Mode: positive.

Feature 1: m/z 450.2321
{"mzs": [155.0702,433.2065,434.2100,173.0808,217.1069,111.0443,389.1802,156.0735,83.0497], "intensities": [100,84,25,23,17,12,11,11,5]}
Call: [M+NH4]+ of C20H32O10, probably 1,4,7,14,17,20-hexaoxacyclohexacosane-8,13,21,26-tetrone, O=C1CCCCC(=O)OCCOCCOC(=O)CCCCC(=O)OCCOCCO1. Observed at 358 s.
Assigned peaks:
- m/z 433.2065 C20H33O10+ loss of NH3
- m/z 389.1802 C18H29O9+ loss of C2H7NO
- m/z 217.1069 C10H17O5+
- m/z 173.0808 C8H13O4+
- m/z 111.0443 C6H7O2+
- m/z 83.0497 C5H7O+
Ranked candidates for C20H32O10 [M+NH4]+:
- 1,4,7,14,17,20-hexaoxacyclohexacosane-8,13,21,26-tetrone, O=C1CCCCC(=O)OCCOCCOC(=O)CCCCC(=O)OCCOCCO1 (74%)
- something else (26%)

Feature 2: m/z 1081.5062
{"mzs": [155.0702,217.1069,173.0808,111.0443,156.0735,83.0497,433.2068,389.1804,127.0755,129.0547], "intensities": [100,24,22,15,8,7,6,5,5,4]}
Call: Tentative composition C50H81O25+. Observed at 359 s.
Assigned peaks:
- m/z 433.2068 C20H33O10+
- m/z 389.1804 C18H29O9+
- m/z 217.1069 C10H17O5+
- m/z 173.0808 C8H13O4+
- m/z 129.0547 C6H9O3+
- m/z 127.0755 C7H11O2+
- m/z 111.0443 C6H7O2+
- m/z 83.0497 C5H7O+

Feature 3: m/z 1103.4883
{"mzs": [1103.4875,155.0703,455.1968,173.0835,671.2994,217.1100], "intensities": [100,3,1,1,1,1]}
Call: Tentative composition C52H79O25+. A better scan would help confirm this. Observed at 359 s.
Assigned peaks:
- m/z 1103.4875 C52H79O25+ (precursor)
- m/z 671.2994 C25H51O20+
Ranked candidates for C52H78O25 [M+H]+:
- COCC1OC(OC2C(COCc3ccccc3)OC(C)C(OC)C2OC)C(OC)C(OC)C1OC1OC(CO)C(OC2OC(CO)C(OC3OC4COC(c5ccccc5)OC4C(O)C3O)C(O)C2O)C(OC)C1OC (11%)
- something else (89%)

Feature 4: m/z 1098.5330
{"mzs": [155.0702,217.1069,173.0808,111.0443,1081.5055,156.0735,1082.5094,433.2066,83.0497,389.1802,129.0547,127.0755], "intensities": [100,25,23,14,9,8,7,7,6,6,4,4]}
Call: C50H84NO25+; most likely C50H80O25 as [M+NH4]+. No structure assigned. Observed at 359 s.
Assigned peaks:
- m/z 1082.5094 C49H80NO25+ loss of CH4
- m/z 1081.5055 C50H81O25+ loss of NH3
- m/z 433.2066 C20H33O10+
- m/z 389.1802 C18H29O9+
- m/z 217.1069 C10H17O5+
- m/z 173.0808 C8H13O4+
- m/z 129.0547 C6H9O3+
- m/z 127.0755 C7H11O2+
- m/z 111.0443 C6H7O2+
- m/z 83.0497 C5H7O+

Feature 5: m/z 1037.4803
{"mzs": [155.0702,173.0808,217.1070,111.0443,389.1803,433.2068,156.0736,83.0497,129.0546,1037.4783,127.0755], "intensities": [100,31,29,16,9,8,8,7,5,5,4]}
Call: C48H77O24+; most likely C48H76O24 as [M+H]+. No structure assigned. Observed at 360 s.
Assigned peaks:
- m/z 1037.4783 C48H77O24+ (precursor)
- m/z 433.2068 C20H33O10+
- m/z 389.1803 C18H29O9+
- m/z 217.1070 C10H17O5+
- m/z 173.0808 C8H13O4+
- m/z 129.0546 C6H9O3+
- m/z 127.0755 C7H11O2+
- m/z 111.0443 C6H7O2+
- m/z 83.0497 C5H7O+

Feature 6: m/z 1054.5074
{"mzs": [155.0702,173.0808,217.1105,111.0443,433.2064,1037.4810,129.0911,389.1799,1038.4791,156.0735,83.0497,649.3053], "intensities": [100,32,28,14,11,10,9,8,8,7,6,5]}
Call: Tentative composition C48H80NO24+. Observed at 360 s.
Assigned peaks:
- m/z 1038.4791 C47H76NO24+ loss of CH4
- m/z 1037.4810 C48H77O24+ loss of NH3
- m/z 649.3053 C30H49O15+
- m/z 433.2064 C20H33O10+
- m/z 389.1799 C18H29O9+
- m/z 217.1105 C13H15NO2+•
- m/z 173.0808 C8H13O4+
- m/z 129.0911 C7H13O2+
- m/z 111.0443 C6H7O2+
- m/z 83.0497 C5H7O+

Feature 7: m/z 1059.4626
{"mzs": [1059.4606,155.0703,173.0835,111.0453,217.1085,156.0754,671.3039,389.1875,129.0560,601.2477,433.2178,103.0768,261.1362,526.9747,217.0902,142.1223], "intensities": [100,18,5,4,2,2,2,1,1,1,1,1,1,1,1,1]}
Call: C48H76NaO24+; most likely C48H76O24 as [M+Na]+. No structure assigned. Another ion of the same compound would help confirm this. Observed at 361 s.
Assigned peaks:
- m/z 1059.4606 C48H76NaO24+ (precursor)
- m/z 671.3039 C34H48NaO12+
- m/z 217.1085 C10H17O5+
- m/z 129.0560 C6H9O3+
- m/z 111.0453 C6H7O2+

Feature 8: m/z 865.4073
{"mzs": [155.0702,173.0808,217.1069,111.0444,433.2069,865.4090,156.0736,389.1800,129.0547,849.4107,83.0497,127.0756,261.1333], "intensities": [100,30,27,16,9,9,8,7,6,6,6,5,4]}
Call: C40H65O20+; most likely C40H64O20 as [M+H]+. No structure assigned. Observed at 361 s.
Assigned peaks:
- m/z 865.4090 C40H65O20+ (precursor)
- m/z 433.2069 C20H33O10+
- m/z 389.1800 C18H29O9+
- m/z 261.1333 C12H21O6+
- m/z 217.1069 C10H17O5+
- m/z 173.0808 C8H13O4+
- m/z 129.0547 C6H9O3+
- m/z 127.0756 C7H11O2+
- m/z 111.0444 C6H7O2+
- m/z 83.0497 C5H7O+
Ranked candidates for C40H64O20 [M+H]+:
- O=C1CCCCC(=O)OCCOCCOC(=O)CCCCC(=O)OCCOCCOC(=O)CCCCC(=O)OCCOCCOC(=O)CCCCC(=O)OCCOCCO1 (in silico) (20%)
- something else (80%)

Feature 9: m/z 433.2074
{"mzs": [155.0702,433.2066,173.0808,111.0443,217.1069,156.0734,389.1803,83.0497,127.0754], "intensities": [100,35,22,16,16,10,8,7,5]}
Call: Tentatively 1,4,7,14,17,20-hexaoxacyclohexacosane-8,13,21,26-tetrone, O=C1CCCCC(=O)OCCOCCOC(=O)CCCCC(=O)OCCOCCO1 (C20H32O10, [M+H]+). Observed at 361 s.
Assigned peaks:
- m/z 433.2066 C20H33O10+ (precursor)
- m/z 389.1803 C18H29O9+ loss of C2H4O
- m/z 217.1069 C10H17O5+
- m/z 173.0808 C8H13O4+
- m/z 127.0754 C7H11O2+
- m/z 111.0443 C6H7O2+
- m/z 83.0497 C5H7O+
Ranked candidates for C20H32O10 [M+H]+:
- 1,4,7,14,17,20-hexaoxacyclohexacosane-8,13,21,26-tetrone, O=C1CCCCC(=O)OCCOCCOC(=O)CCCCC(=O)OCCOCCO1 (67%)
- something else (33%)

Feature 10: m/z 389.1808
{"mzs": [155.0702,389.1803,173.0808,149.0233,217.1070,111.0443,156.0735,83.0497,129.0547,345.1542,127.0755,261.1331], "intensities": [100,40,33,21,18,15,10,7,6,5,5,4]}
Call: Tentatively 1,4,7,14,17-pentaoxacyclotricosane-8,13,18,23-tetrone, O=C1CCCCC(=O)OCCOC(=O)CCCCC(=O)OCCOCCO1 (C18H28O9, [M+H]+). Observed at 363 s.
Assigned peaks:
- m/z 389.1803 C18H29O9+ (precursor)
- m/z 345.1542 C16H25O8+ loss of C2H4O
- m/z 261.1331 C12H21O6+
- m/z 217.1070 C10H17O5+
- m/z 173.0808 C8H13O4+
- m/z 149.0233 C8H5O3+
- m/z 129.0547 C6H9O3+
- m/z 127.0755 C7H11O2+
- m/z 111.0443 C6H7O2+
- m/z 83.0497 C5H7O+
Ranked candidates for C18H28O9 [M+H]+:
- 1,4,7,14,17-pentaoxacyclotricosane-8,13,18,23-tetrone, O=C1CCCCC(=O)OCCOC(=O)CCCCC(=O)OCCOCCO1 (65%)
- something else (35%)

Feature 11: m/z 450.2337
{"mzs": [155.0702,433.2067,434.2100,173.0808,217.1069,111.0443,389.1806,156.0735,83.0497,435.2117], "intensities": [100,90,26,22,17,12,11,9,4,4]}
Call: [M+NH4]+ of C20H32O10, probably 1,4,7,14,17,20-hexaoxacyclohexacosane-8,13,21,26-tetrone, O=C1CCCCC(=O)OCCOCCOC(=O)CCCCC(=O)OCCOCCO1. Observed at 364 s.
Assigned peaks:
- m/z 433.2067 C20H33O10+ loss of NH3
- m/z 389.1806 C18H29O9+ loss of C2H7NO
- m/z 217.1069 C10H17O5+
- m/z 173.0808 C8H13O4+
- m/z 111.0443 C6H7O2+
- m/z 83.0497 C5H7O+
Ranked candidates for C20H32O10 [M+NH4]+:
- 1,4,7,14,17,20-hexaoxacyclohexacosane-8,13,21,26-tetrone, O=C1CCCCC(=O)OCCOCCOC(=O)CCCCC(=O)OCCOCCO1 (74%)
- something else (26%)

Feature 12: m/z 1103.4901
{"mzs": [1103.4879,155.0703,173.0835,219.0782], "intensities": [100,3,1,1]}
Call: Tentative composition C52H79O25+. A better scan would help confirm this. Observed at 365 s.
Ranked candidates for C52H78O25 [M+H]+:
- COCC1OC(OC2C(COCc3ccccc3)OC(C)C(OC)C2OC)C(OC)C(OC)C1OC1OC(CO)C(OC2OC(CO)C(OC3OC4COC(c5ccccc5)OC4C(O)C3O)C(O)C2O)C(OC)C1OC (11%)
- something else (89%)

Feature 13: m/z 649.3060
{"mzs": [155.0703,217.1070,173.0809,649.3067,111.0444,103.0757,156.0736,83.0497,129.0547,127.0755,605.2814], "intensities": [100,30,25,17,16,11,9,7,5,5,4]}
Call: Tentative composition C30H49O15+. Observed at 365 s.
Assigned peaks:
- m/z 649.3067 C30H49O15+ (precursor)
- m/z 605.2814 C28H45O14+ loss of C2H4O
- m/z 217.1070 C10H17O5+
- m/z 173.0809 C8H13O4+
- m/z 129.0547 C6H9O3+
- m/z 127.0755 C7H11O2+
- m/z 111.0444 C6H7O2+
- m/z 103.0757 C5H11O2+
- m/z 83.0497 C5H7O+
Ranked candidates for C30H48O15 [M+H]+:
- O=C1CCCCC(=O)OCCOCCOC(=O)CCCCC(=O)OCCOCCOC(=O)CCCCC(=O)OCCOCCO1 (in silico) (22%)
- something else (78%)

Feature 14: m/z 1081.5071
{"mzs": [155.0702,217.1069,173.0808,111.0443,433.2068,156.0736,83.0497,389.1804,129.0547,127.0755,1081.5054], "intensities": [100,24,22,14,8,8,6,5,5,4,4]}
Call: Tentative composition C50H81O25+. Observed at 365 s.
Assigned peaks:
- m/z 1081.5054 C50H81O25+ (precursor)
- m/z 433.2068 C20H33O10+
- m/z 389.1804 C18H29O9+
- m/z 217.1069 C10H17O5+
- m/z 173.0808 C8H13O4+
- m/z 129.0547 C6H9O3+
- m/z 127.0755 C7H11O2+
- m/z 111.0443 C6H7O2+
- m/z 83.0497 C5H7O+

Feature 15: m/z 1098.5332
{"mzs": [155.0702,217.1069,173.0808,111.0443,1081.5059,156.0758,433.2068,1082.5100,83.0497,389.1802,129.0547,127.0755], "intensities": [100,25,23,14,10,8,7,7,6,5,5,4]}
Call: C50H84NO25+; most likely C50H80O25 as [M+NH4]+. No structure assigned. Observed at 366 s.
Assigned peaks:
- m/z 1082.5100 C49H80NO25+ loss of CH4
- m/z 1081.5059 C50H81O25+ loss of NH3
- m/z 433.2068 C20H33O10+
- m/z 389.1802 C18H29O9+
- m/z 217.1069 C10H17O5+
- m/z 173.0808 C8H13O4+
- m/z 129.0547 C6H9O3+
- m/z 127.0755 C7H11O2+
- m/z 111.0443 C6H7O2+
- m/z 83.0497 C5H7O+

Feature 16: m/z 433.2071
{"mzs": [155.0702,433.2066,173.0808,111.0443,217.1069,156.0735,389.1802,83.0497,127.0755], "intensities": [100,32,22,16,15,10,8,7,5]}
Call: Tentatively 1,4,7,14,17,20-hexaoxacyclohexacosane-8,13,21,26-tetrone, O=C1CCCCC(=O)OCCOCCOC(=O)CCCCC(=O)OCCOCCO1 (C20H32O10, [M+H]+). Observed at 368 s.
Assigned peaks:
- m/z 433.2066 C20H33O10+ (precursor)
- m/z 389.1802 C18H29O9+ loss of C2H4O
- m/z 217.1069 C10H17O5+
- m/z 173.0808 C8H13O4+
- m/z 127.0755 C7H11O2+
- m/z 111.0443 C6H7O2+
- m/z 83.0497 C5H7O+
Ranked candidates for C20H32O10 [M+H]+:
- 1,4,7,14,17,20-hexaoxacyclohexacosane-8,13,21,26-tetrone, O=C1CCCCC(=O)OCCOCCOC(=O)CCCCC(=O)OCCOCCO1 (67%)
- something else (33%)

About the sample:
Species: Homo sapiens
Mass spectrometer: Q Exactive
Study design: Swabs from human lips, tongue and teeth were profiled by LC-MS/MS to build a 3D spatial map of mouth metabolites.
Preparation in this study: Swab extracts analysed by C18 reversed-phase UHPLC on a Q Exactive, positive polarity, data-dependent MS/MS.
Material: mouth swab
Method: C18 RP-UHPLC, Q Exactive, positive mode
Title: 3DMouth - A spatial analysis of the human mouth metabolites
